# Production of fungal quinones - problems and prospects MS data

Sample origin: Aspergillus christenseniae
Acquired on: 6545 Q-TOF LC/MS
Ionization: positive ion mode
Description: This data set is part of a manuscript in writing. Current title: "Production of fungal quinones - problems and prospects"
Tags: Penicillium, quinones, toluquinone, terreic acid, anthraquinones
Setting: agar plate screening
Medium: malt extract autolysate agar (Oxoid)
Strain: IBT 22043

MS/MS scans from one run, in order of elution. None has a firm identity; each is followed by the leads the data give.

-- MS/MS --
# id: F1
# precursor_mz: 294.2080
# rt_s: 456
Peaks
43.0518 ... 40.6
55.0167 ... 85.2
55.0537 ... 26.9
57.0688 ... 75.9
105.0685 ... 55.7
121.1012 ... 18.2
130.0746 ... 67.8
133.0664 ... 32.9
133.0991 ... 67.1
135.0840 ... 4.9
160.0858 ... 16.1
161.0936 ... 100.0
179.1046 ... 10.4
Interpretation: Composition C17H28NO3+; not identified further. Another ion of the same compound would help confirm this. Much of the strong signal is not assigned to this ion.

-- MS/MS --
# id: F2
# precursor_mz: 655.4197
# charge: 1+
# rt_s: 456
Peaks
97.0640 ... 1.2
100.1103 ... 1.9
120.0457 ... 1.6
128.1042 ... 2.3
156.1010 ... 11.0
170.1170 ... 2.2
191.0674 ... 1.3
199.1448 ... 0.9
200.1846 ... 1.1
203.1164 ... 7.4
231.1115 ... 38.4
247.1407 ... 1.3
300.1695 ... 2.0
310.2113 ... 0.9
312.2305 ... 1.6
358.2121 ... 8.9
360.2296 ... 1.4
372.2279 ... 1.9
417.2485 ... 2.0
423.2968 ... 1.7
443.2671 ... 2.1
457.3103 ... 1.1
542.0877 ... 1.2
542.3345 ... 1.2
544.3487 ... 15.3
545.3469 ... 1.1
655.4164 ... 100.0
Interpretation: Assigned ions: 231.1115 C13H15N2O2+, 203.1164 C12H15N2O+, 170.1170 C9H16NO2+, 156.1010 C8H14NO2+. [M+H]+ of C35H54N6O6; a weak lead is CCC(C)C1NC(=O)C(CC(C)C)NC(=O)C(C)NC(=O)C(CC(C)C)N(C)C(=O)C2CCCCN2C(=O)c2ccccc2NC1=O or something close to it.
Chance of each structure for C35H54N6O6 [M+H]+: CCC(C)C1NC(=O)C(CC(C)C)NC(=O)C(C)NC(=O)C(CC(C)C)N(C)C(=O)C2CCCCN2C(=O)c2ccccc2NC1=O: 0.60; CCC(C)C1NC(=O)C(C(C)C)NC(=O)C(C)NC(=O)C(CC(C)C)N(CC)C(=O)C2CCCCN2C(=O)c2ccccc2NC1=O: 0.04; not listed: 0.36

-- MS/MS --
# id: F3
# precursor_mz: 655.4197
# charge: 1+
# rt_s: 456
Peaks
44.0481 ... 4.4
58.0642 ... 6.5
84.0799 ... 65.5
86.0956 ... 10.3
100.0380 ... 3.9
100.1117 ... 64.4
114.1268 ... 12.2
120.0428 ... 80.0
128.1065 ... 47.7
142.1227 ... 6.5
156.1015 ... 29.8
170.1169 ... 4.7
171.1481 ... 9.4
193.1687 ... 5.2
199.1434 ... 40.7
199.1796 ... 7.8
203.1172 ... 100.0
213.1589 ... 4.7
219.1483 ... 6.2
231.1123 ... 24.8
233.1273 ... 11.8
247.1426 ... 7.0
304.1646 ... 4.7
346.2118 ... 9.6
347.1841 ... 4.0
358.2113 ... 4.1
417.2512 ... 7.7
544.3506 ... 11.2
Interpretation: Main product ions: 203.1172 C12H15N2O+, 120.0428 C7H6NO+, 84.0799 C5H10N+. [M+H]+ of C35H54N6O6; a weak lead is CCC(C)C1NC(=O)C(CC(C)C)NC(=O)C(C)NC(=O)C(CC(C)C)N(C)C(=O)C2CCCCN2C(=O)c2ccccc2NC1=O or something close to it. Class: Carboxylic acids and derivatives.
Chance of each structure for C35H54N6O6 [M+H]+: CCC(C)C1NC(=O)C(CC(C)C)NC(=O)C(C)NC(=O)C(CC(C)C)N(C)C(=O)C2CCCCN2C(=O)c2ccccc2NC1=O: 0.41; not listed: 0.59

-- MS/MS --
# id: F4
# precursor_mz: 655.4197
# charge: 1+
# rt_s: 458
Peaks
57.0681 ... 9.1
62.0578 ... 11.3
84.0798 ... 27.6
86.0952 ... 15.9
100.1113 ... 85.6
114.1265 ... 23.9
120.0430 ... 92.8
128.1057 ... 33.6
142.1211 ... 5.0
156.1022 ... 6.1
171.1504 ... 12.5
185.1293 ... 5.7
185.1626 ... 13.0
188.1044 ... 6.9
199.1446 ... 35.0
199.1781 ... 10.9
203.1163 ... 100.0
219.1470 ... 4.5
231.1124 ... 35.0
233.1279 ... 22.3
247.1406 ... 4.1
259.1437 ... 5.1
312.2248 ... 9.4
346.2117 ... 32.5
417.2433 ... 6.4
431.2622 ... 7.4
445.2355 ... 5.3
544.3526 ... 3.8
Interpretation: Assigned ions: 203.1163 C12H15N2O+, 120.0430 C7H6NO+. [M+H]+ of C35H54N6O6; a weak lead is CCC(C)C1NC(=O)C(CC(C)C)NC(=O)C(C)NC(=O)C(CC(C)C)N(C)C(=O)C2CCCCN2C(=O)c2ccccc2NC1=O or something close to it. Class: Carboxylic acids and derivatives.
Chance of each structure for C35H54N6O6 [M+H]+: CCC(C)C1NC(=O)C(CC(C)C)NC(=O)C(C)NC(=O)C(CC(C)C)N(C)C(=O)C2CCCCN2C(=O)c2ccccc2NC1=O: 0.41; not listed: 0.59

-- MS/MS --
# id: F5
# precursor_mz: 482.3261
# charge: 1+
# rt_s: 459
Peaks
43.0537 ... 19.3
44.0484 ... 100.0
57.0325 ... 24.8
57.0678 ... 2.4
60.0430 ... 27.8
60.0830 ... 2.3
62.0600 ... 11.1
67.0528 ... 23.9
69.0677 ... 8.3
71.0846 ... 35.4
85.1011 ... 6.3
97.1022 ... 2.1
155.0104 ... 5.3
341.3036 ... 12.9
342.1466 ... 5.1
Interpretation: Precursor loses C2H8NO4P to 341.3036. Main product ions: 71.0846 C5H11+, 60.0430 C2H6NO+, 44.0484 C2H6N+. Probably LPE 18:0, C23H48NO7P, as [M+H]+.

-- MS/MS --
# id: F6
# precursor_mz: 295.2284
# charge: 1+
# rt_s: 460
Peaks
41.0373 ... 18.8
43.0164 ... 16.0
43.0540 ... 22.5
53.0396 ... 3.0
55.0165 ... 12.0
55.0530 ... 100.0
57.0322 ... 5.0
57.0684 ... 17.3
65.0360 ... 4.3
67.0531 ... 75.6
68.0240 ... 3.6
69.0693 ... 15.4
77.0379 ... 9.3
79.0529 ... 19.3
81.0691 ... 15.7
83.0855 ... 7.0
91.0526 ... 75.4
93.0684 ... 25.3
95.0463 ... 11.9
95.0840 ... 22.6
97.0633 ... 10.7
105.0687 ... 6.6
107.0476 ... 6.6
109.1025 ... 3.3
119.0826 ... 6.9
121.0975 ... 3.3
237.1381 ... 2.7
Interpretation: Peaks explained: 91.0526 C7H7+, 67.0531 C5H7+, 55.0530 C4H7+. Ion C18H31O3+, likely [M+H]+ of C18H30O3; structure open.

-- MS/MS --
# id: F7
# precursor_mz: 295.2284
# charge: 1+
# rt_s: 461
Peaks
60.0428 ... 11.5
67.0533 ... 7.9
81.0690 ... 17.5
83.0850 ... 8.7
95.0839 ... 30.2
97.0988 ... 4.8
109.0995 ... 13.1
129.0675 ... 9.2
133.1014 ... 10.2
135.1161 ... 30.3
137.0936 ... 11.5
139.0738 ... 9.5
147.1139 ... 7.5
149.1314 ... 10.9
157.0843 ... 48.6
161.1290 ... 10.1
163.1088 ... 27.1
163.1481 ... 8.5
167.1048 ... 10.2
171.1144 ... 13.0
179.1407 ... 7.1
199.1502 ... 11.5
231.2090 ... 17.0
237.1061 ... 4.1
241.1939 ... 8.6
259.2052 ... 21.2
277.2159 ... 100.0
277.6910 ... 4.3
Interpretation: Precursor loses CH2O2 + H2O to 231.2090. Peaks explained: 277.2159 C18H29O2+, 157.0843 C8H13O3+, 135.1161 C10H15+. Composition C18H31O3+; not identified further.

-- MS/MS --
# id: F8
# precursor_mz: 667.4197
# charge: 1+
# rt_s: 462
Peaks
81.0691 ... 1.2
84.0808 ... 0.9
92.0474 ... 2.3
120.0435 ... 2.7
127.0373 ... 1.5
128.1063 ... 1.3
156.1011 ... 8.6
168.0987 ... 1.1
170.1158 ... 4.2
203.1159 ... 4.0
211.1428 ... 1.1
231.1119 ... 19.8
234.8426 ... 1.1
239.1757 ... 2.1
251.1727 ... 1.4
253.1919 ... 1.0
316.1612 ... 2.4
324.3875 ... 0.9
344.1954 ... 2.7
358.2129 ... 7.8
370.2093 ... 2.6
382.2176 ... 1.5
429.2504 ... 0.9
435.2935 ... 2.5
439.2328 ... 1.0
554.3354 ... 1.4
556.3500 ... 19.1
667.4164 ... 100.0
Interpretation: Small ions: 156.1011 C8H14NO2+, 128.1063 C7H14NO+, 81.0691 C6H9+.

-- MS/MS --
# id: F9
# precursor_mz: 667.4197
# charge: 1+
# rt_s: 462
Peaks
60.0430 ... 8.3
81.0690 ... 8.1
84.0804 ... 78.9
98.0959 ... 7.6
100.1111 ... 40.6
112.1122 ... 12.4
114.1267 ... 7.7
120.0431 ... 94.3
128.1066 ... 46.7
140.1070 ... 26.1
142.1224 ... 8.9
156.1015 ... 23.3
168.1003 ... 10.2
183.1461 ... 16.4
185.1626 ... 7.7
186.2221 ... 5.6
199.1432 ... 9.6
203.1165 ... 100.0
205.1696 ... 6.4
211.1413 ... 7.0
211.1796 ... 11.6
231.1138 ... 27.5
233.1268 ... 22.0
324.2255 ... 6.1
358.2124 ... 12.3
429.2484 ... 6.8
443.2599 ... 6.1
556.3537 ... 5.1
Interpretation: Small ions: 156.1015 C8H14NO2+, 128.1066 C7H14NO+, 112.1122 C7H14N+, 100.1111 C6H14N+, 84.0804 C5H10N+. Commonly read as 84.0804 (lysine or pipecolate immonium), though other structures fit.

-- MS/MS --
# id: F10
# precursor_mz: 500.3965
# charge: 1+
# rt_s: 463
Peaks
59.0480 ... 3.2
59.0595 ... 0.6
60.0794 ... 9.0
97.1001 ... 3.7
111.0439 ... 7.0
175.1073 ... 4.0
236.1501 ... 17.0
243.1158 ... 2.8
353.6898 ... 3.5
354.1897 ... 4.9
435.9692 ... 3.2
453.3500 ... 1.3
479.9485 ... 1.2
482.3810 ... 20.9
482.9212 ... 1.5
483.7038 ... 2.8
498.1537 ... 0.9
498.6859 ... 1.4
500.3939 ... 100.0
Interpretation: Precursor loses H2O to 482.3810. Fragment formulas: 482.3810 C28H52NO5+, 60.0794 C3H10N+. Tentative composition C28H54NO6+.

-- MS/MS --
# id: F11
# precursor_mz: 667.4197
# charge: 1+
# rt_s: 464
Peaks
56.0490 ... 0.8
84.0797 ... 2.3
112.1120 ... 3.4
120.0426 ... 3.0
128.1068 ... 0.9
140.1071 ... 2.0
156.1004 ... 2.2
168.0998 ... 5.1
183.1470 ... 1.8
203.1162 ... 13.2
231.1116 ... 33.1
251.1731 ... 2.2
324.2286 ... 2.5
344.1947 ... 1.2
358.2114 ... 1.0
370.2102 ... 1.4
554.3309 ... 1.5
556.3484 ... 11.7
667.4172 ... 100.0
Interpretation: Small ions: 112.1120 C7H14N+, 84.0797 C5H10N+.

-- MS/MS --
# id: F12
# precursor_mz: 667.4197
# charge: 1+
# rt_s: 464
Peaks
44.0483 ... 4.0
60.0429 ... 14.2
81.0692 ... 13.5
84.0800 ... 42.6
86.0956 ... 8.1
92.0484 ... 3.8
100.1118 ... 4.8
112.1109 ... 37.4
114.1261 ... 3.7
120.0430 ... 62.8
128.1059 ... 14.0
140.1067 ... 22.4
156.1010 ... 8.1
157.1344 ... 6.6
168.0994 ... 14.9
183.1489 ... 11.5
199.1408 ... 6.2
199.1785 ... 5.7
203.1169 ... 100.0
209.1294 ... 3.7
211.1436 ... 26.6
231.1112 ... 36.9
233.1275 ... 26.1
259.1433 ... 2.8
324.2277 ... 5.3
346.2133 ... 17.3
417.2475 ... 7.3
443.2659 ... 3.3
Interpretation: Small ions: 156.1010 C8H14NO2+, 140.1067 C8H14NO+, 112.1109 C7H14N+, 84.0800 C5H10N+, 81.0692 C6H9+. Commonly read as 84.0800 (lysine or pipecolate immonium), though other structures fit.

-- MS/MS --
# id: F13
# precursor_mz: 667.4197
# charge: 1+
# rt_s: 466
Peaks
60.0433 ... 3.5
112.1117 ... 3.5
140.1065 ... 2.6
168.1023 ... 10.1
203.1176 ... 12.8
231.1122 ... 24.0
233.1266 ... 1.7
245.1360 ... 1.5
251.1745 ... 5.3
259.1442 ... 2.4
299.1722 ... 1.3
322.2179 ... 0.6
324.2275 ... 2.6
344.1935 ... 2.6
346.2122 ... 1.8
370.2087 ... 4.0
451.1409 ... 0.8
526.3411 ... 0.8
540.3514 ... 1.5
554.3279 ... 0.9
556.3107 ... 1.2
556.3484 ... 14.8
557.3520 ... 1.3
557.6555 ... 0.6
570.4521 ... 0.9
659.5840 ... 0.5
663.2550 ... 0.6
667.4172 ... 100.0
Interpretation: Small ions: 140.1065 C8H14NO+, 112.1117 C7H14N+, 60.0433 C2H6NO+.

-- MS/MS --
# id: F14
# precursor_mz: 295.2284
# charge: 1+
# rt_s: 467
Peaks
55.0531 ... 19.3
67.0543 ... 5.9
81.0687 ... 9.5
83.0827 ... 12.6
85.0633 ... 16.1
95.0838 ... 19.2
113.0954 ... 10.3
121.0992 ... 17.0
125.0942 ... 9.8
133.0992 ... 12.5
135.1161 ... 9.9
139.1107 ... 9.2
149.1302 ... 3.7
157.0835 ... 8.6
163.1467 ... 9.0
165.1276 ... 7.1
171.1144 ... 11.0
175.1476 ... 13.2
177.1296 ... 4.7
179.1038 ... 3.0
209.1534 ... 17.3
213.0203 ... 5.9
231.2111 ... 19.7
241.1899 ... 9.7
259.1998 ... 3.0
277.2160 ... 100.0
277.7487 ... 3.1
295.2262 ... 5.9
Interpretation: Assigned ions: 85.0633 C5H9O+, 55.0531 C4H7+. Composition C18H31O3+; not identified further.

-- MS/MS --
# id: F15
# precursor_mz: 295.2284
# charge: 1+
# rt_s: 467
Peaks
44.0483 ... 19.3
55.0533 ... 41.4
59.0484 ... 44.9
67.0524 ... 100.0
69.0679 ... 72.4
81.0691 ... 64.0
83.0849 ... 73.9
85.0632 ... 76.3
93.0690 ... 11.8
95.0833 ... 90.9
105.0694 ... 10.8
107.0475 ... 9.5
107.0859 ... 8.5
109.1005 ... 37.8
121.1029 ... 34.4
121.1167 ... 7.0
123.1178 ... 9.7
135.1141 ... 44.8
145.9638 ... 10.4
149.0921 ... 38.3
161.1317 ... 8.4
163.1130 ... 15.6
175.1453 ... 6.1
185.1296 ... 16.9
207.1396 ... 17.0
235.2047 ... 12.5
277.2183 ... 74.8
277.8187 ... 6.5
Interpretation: Precursor loses C2H4O2 to 235.2047. Peaks explained: 85.0632 C5H9O+, 83.0849 C6H11+, 81.0691 C6H9+. Composition C18H31O3+; not identified further.

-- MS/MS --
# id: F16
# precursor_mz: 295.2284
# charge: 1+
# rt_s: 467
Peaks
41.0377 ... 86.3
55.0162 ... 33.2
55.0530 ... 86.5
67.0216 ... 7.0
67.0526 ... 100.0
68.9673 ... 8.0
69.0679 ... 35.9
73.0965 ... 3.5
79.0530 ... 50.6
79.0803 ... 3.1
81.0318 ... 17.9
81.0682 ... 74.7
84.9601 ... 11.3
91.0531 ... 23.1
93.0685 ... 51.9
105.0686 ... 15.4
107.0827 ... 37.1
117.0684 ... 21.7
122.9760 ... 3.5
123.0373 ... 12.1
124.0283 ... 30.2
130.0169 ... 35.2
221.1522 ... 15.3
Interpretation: Composition C18H31O3+; not identified further. A better scan would help confirm this. Much of the strong signal is not assigned to this ion.

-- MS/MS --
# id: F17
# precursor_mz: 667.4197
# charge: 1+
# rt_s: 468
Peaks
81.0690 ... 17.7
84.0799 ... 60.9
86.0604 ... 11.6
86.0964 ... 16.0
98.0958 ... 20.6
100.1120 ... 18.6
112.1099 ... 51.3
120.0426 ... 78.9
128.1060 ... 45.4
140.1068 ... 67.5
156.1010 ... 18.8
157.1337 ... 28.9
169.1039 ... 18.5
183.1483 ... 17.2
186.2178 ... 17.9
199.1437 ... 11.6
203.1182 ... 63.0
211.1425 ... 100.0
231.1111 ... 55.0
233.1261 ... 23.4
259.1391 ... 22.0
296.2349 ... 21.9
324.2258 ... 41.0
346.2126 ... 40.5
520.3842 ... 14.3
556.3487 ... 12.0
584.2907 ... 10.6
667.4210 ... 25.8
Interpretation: Small ions: 156.1010 C8H14NO2+, 140.1068 C8H14NO+, 100.1120 C6H14N+, 98.0958 C6H12N+, 84.0799 C5H10N+. Commonly read as 84.0799 (lysine or pipecolate immonium), though other structures fit.

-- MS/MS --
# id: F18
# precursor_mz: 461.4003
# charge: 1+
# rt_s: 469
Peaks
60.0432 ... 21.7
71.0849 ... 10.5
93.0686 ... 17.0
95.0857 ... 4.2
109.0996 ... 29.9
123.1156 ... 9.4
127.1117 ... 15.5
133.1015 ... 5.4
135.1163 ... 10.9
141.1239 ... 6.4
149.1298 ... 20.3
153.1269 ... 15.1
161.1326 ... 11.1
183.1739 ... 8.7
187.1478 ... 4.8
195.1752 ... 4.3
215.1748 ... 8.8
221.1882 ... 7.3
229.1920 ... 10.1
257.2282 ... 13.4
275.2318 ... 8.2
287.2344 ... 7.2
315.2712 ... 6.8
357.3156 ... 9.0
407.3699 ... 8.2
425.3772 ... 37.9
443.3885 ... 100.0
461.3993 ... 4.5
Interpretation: Main product ions: 425.3772 C30H49O+, 109.0996 C8H13+. Composition C30H53O3+; not identified further.

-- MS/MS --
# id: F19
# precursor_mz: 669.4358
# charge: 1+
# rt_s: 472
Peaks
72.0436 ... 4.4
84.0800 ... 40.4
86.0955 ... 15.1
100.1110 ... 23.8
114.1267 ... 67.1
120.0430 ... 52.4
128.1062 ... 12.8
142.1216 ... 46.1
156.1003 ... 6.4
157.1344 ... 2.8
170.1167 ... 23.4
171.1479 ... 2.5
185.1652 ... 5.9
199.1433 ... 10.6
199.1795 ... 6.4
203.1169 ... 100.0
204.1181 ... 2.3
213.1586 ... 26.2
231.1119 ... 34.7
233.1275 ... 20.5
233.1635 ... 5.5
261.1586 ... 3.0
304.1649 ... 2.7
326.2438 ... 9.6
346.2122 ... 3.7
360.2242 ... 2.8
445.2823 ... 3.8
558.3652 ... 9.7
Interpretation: Small ions: 170.1167 C9H16NO2+, 114.1267 C7H16N+, 100.1110 C6H14N+, 86.0955 C5H12N+, 84.0800 C5H10N+. Commonly read as 86.0955 (leucine or isoleucine immonium), 84.0800 (lysine or pipecolate immonium), though other structures fit.
